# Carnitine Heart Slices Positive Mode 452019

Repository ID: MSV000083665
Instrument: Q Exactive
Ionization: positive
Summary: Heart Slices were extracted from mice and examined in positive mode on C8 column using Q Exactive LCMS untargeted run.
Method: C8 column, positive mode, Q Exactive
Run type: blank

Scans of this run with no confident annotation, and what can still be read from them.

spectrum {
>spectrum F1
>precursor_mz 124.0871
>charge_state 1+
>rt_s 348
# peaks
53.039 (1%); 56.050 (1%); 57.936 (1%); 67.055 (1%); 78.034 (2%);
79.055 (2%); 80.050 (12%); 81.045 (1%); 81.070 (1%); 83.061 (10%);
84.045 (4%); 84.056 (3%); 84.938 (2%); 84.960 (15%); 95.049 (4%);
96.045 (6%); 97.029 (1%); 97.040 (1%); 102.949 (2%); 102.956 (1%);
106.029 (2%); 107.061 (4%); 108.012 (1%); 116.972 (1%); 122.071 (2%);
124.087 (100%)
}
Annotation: The ion is C6H10N3+. Possibly formed in the source.

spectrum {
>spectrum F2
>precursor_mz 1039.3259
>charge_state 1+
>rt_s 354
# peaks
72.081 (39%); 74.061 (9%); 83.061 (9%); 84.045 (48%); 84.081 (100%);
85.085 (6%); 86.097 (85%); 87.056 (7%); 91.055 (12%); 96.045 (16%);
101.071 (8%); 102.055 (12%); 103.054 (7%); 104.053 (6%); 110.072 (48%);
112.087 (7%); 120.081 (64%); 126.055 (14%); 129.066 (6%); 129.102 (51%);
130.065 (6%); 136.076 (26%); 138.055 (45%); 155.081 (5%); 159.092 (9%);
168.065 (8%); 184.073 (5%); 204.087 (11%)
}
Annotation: By mass alone: 159.092 C10H11N2+, 130.065 C9H8N+, 129.066 C5H9N2O2+, 126.055 C6H8NO2+, 120.081 C8H10N+, 112.087 C5H10N3+, 110.072 C5H8N3+, 103.054 C8H7+, 102.055 C4H8NO2+, 101.071 C4H9N2O+, 96.045 C5H6NO+, 91.055 C7H7+, 87.056 C3H7N2O+, 86.097 C5H12N+, 84.081 C5H10N+, 84.045 C4H6NO+, 83.061 C4H7N2+, 74.061 C3H8NO+, 72.081 C4H10N+.

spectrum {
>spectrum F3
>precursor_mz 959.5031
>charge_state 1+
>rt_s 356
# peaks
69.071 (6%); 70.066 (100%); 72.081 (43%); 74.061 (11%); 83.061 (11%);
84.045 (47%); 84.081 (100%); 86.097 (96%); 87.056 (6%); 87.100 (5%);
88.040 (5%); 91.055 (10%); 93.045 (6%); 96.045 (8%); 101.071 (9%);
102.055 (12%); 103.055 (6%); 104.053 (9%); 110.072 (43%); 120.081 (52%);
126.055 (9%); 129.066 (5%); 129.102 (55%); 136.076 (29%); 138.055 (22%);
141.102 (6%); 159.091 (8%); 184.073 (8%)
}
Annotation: By mass alone: 159.091 C10H11N2+, 129.066 C5H9N2O2+, 120.081 C8H10N+, 110.072 C5H8N3+, 103.055 C8H7+, 102.055 C4H8NO2+, 101.071 C4H9N2O+, 96.045 C5H6NO+, 93.045 C5H5N2+, 91.055 C7H7+, 88.040 C3H6NO2+, 87.056 C3H7N2O+, 86.097 C5H12N+, 84.081 C5H10N+, 84.045 C4H6NO+, 83.061 C4H7N2+, 74.061 C3H8NO+, 72.081 C4H10N+, 70.066 C4H8N+, 69.071 C5H9+.

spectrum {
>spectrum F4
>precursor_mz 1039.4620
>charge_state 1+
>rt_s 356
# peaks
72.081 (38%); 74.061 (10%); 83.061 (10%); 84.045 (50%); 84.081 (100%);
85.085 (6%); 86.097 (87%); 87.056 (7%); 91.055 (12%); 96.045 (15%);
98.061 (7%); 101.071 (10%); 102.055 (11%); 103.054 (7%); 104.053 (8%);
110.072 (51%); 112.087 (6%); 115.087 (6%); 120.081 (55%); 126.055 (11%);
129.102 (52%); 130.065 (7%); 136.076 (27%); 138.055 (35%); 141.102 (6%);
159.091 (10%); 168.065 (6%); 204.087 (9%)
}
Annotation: By mass alone: 159.091 C10H11N2+, 130.065 C9H8N+, 120.081 C8H10N+, 115.087 C5H11N2O+, 112.087 C5H10N3+, 110.072 C5H8N3+, 103.054 C8H7+, 102.055 C4H8NO2+, 101.071 C4H9N2O+, 98.061 C5H8NO+, 96.045 C5H6NO+, 91.055 C7H7+, 87.056 C3H7N2O+, 86.097 C5H12N+, 84.081 C5H10N+, 84.045 C4H6NO+, 83.061 C4H7N2+, 74.061 C3H8NO+, 72.081 C4H10N+.

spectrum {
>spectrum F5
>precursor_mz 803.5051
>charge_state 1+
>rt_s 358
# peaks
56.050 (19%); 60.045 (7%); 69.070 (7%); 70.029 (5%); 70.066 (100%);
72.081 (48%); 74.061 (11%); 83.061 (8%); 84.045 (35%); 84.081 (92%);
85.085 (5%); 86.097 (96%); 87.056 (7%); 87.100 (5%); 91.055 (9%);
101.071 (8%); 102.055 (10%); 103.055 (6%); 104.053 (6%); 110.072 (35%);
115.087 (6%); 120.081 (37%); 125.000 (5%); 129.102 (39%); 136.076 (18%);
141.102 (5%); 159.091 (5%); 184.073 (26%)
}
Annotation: By mass alone: 159.091 C10H11N2+, 120.081 C8H10N+, 115.087 C5H11N2O+, 110.072 C5H8N3+, 103.055 C8H7+, 102.055 C4H8NO2+, 101.071 C4H9N2O+, 91.055 C7H7+, 87.056 C3H7N2O+, 86.097 C5H12N+, 84.081 C5H10N+, 84.045 C4H6NO+, 83.061 C4H7N2+, 74.061 C3H8NO+, 72.081 C4H10N+, 70.066 C4H8N+, 69.070 C5H9+, 60.045 C2H6NO+, 56.050 C3H6N+.

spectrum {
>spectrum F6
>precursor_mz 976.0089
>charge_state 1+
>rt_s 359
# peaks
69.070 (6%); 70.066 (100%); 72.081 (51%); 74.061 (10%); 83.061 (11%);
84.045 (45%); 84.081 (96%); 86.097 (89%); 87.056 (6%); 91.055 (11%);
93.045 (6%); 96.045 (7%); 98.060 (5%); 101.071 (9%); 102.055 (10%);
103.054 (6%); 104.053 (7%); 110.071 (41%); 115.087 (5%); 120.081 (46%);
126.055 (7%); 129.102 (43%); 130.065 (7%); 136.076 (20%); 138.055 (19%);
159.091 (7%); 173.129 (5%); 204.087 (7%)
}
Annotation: By mass alone: 159.091 C10H11N2+, 130.065 C9H8N+, 120.081 C8H10N+, 115.087 C5H11N2O+, 110.071 C5H8N3+, 103.054 C8H7+, 102.055 C4H8NO2+, 101.071 C4H9N2O+, 98.060 C5H8NO+, 96.045 C5H6NO+, 93.045 C5H5N2+, 91.055 C7H7+, 87.056 C3H7N2O+, 86.097 C5H12N+, 84.081 C5H10N+, 84.045 C4H6NO+, 83.061 C4H7N2+, 74.061 C3H8NO+, 72.081 C4H10N+, 70.066 C4H8N+, 69.070 C5H9+.

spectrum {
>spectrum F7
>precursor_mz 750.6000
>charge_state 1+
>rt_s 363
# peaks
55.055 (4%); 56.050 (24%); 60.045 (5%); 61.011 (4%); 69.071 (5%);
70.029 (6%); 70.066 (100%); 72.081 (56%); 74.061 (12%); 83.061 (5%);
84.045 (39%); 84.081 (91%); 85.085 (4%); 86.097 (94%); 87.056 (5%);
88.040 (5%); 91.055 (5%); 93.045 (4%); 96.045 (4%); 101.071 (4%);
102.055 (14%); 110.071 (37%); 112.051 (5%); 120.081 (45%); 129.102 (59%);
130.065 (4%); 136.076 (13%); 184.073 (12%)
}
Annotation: By mass alone: 120.081 C8H10N+, 110.071 C5H8N3+, 102.055 C4H8NO2+, 88.040 C3H6NO2+, 87.056 C3H7N2O+, 86.097 C5H12N+, 84.081 C5H10N+, 84.045 C4H6NO+, 74.061 C3H8NO+, 72.081 C4H10N+, 70.066 C4H8N+, 70.029 C3H4NO+, 56.050 C3H6N+.

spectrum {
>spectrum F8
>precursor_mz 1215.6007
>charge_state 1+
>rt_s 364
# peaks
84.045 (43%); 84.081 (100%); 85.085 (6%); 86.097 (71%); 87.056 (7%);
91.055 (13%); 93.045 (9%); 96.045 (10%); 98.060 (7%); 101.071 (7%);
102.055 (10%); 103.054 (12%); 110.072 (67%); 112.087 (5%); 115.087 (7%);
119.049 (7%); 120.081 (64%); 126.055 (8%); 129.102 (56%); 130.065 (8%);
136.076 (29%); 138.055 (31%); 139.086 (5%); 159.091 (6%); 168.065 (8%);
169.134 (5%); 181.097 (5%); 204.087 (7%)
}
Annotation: By mass alone: 159.091 C10H11N2+, 130.065 C9H8N+, 120.081 C8H10N+, 115.087 C5H11N2O+, 112.087 C5H10N3+, 110.072 C5H8N3+, 103.054 C8H7+, 102.055 C4H8NO2+, 101.071 C4H9N2O+, 98.060 C5H8NO+, 96.045 C5H6NO+, 93.045 C5H5N2+, 91.055 C7H7+, 87.056 C3H7N2O+, 86.097 C5H12N+, 84.081 C5H10N+, 84.045 C4H6NO+.

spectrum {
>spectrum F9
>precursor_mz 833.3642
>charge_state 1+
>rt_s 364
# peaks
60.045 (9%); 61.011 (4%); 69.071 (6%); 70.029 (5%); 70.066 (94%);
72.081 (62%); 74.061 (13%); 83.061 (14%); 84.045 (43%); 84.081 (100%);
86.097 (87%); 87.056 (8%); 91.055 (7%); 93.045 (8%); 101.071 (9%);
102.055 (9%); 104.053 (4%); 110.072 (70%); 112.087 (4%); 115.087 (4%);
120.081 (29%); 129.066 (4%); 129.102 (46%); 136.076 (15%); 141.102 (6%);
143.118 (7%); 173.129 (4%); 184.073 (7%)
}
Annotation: By mass alone: 120.081 C8H10N+, 110.072 C5H8N3+, 102.055 C4H8NO2+, 101.071 C4H9N2O+, 93.045 C5H5N2+, 91.055 C7H7+, 87.056 C3H7N2O+, 86.097 C5H12N+, 84.081 C5H10N+, 84.045 C4H6NO+, 83.061 C4H7N2+, 74.061 C3H8NO+, 72.081 C4H10N+, 70.066 C4H8N+, 69.071 C5H9+, 60.045 C2H6NO+.

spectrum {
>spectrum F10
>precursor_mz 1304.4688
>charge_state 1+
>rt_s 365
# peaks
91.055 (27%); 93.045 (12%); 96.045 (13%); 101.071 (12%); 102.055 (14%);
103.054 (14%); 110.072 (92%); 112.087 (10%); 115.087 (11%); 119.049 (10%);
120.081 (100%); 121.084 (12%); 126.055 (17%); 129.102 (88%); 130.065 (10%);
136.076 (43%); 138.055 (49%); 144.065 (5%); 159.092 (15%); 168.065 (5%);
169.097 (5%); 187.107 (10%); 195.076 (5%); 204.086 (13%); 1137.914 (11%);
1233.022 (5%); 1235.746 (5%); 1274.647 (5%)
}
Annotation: By mass alone: 159.092 C10H11N2+, 144.065 C6H10NO3+, 130.065 C9H8N+, 120.081 C8H10N+, 115.087 C5H11N2O+, 112.087 C5H10N3+, 110.072 C5H8N3+, 103.054 C8H7+, 102.055 C4H8NO2+, 101.071 C4H9N2O+, 96.045 C5H6NO+, 93.045 C5H5N2+, 91.055 C7H7+.

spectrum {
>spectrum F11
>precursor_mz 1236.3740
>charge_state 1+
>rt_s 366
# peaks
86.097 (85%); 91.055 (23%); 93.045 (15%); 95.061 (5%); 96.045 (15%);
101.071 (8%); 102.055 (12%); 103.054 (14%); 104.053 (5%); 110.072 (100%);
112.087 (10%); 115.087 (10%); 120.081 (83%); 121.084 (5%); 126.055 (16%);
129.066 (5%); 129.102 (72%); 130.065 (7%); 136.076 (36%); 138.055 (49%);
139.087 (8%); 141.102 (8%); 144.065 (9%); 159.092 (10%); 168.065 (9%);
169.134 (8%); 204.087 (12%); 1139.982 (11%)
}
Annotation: By mass alone: 159.092 C10H11N2+, 144.065 C6H10NO3+, 130.065 C9H8N+, 129.066 C5H9N2O2+, 120.081 C8H10N+, 115.087 C5H11N2O+, 112.087 C5H10N3+, 110.072 C5H8N3+, 103.054 C8H7+, 102.055 C4H8NO2+, 101.071 C4H9N2O+, 96.045 C5H6NO+, 93.045 C5H5N2+, 91.055 C7H7+, 86.097 C5H12N+.

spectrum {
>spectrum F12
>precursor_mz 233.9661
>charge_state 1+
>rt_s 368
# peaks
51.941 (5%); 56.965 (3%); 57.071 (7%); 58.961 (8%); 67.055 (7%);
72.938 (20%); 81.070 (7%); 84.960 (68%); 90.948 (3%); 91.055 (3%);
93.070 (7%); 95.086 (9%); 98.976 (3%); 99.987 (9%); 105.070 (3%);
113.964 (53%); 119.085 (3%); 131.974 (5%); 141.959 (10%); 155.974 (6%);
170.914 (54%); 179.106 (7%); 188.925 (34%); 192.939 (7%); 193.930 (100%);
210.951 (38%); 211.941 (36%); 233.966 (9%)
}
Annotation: Reads as inorganic or metal-containing ion. Estimated probability 0.80.

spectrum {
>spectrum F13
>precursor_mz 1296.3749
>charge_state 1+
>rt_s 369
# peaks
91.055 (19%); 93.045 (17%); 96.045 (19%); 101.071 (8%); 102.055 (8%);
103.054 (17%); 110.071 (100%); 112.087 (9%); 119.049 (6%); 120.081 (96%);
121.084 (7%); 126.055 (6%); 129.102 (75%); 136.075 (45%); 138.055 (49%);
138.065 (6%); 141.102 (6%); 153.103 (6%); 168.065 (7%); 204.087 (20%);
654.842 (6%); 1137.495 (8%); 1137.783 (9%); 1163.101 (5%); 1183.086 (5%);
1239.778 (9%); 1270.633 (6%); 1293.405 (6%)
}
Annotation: By mass alone: 153.103 C8H13N2O+, 126.055 C6H8NO2+, 120.081 C8H10N+, 112.087 C5H10N3+, 110.071 C5H8N3+, 103.054 C8H7+, 102.055 C4H8NO2+, 101.071 C4H9N2O+, 93.045 C5H5N2+, 91.055 C7H7+.

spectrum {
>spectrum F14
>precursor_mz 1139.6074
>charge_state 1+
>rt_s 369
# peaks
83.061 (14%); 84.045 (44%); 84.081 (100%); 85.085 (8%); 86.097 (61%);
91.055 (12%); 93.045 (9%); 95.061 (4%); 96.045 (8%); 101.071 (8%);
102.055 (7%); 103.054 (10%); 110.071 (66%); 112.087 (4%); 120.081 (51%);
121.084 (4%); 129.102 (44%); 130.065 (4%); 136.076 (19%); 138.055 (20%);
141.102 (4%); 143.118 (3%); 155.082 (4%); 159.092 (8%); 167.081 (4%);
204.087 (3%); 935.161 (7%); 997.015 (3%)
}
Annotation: By mass alone: 159.092 C10H11N2+, 120.081 C8H10N+, 110.071 C5H8N3+, 103.054 C8H7+, 102.055 C4H8NO2+, 101.071 C4H9N2O+, 96.045 C5H6NO+, 93.045 C5H5N2+, 91.055 C7H7+, 86.097 C5H12N+, 84.081 C5H10N+, 84.045 C4H6NO+, 83.061 C4H7N2+.

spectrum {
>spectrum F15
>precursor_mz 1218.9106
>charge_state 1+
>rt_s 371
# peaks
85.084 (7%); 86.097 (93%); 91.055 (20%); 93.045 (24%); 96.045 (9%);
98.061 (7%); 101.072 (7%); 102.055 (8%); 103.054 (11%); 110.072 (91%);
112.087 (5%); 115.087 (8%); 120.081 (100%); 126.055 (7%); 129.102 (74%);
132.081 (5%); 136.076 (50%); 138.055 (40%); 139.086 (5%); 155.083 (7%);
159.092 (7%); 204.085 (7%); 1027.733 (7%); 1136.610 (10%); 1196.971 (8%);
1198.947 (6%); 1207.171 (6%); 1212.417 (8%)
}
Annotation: By mass alone: 159.092 C10H11N2+, 136.076 C8H10NO+, 132.081 C9H10N+, 120.081 C8H10N+, 115.087 C5H11N2O+, 112.087 C5H10N3+, 110.072 C5H8N3+, 103.054 C8H7+, 102.055 C4H8NO2+, 101.072 C4H9N2O+, 98.061 C5H8NO+, 96.045 C5H6NO+, 93.045 C5H5N2+, 91.055 C7H7+, 86.097 C5H12N+.
